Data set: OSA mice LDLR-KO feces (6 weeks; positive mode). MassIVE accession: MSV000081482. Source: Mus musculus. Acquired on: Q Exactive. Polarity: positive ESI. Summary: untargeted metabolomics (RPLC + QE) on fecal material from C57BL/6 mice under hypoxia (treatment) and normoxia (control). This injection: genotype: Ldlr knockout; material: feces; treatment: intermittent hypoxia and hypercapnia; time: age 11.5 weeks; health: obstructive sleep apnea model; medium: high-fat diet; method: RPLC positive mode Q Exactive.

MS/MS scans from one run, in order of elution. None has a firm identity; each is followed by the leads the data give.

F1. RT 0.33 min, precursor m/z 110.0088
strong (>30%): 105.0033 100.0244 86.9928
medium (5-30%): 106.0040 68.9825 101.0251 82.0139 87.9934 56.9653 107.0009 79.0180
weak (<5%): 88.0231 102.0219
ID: Reads as magnesium adduct ion (MgC3H4NO2+).

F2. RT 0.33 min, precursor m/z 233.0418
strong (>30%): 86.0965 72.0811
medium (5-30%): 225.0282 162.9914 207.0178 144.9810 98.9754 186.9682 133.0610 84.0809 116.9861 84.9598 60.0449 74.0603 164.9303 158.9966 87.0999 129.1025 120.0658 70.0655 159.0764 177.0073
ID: Low-mass fragments fit 84.0809 C5H10N+, 72.0811 C4H10N+, 60.0449 C2H6NO+. No confident formula. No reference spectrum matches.

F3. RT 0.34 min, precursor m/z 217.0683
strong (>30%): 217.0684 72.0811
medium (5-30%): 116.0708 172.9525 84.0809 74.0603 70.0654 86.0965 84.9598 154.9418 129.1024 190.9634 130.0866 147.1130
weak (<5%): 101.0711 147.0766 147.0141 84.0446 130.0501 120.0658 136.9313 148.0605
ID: Low-mass fragments fit 101.0711 C4H9N2O+, 74.0603 C3H8NO+, 70.0654 C4H8N+. Commonly read as 70.0654 (proline immonium), though other structures fit. No confident formula. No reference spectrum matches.

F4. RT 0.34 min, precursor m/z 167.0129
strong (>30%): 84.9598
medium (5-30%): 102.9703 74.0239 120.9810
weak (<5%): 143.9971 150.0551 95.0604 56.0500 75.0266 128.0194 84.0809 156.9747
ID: Likely inorganic or metal-containing ion.

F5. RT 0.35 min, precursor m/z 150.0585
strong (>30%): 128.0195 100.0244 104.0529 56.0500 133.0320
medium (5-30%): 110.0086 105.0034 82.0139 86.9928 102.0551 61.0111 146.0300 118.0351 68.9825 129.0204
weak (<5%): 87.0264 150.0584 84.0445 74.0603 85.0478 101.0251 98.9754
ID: Mass differences fit NH3 to 133.0320, CH2O2 to 104.0529, CH4S to 102.0551. Ion formula C5H12NO2S+; adduct and structure open. Some main peaks are unassigned, so the spectrum may be mixed.

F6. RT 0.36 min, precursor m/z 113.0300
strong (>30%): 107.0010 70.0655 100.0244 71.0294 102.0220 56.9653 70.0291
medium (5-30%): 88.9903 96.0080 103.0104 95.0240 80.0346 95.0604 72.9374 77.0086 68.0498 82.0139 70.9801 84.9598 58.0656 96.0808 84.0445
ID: Low-mass fragments fit 68.0498 C4H6N+. No confident formula. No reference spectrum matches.

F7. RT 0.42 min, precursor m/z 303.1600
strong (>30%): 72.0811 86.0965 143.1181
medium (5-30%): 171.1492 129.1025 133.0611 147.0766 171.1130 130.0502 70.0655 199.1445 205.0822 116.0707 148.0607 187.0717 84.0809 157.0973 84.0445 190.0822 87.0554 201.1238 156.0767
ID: Low-mass fragments fit 86.0965 C5H12N+, 72.0811 C4H10N+, 70.0655 C4H8N+. Commonly read as 86.0965 (leucine or isoleucine immonium), though other structures fit. No confident formula. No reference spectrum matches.

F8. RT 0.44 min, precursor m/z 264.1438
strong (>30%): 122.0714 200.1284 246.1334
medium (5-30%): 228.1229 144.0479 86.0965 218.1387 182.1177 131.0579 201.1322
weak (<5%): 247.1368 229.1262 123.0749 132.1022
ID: Mass differences fit H2O to 246.1334, 2 H2O to 228.1229, CH2O2 to 218.1387, CH2O2 + H2O to 200.1284. Best ion formula, uncertain: C11H22NO6+.
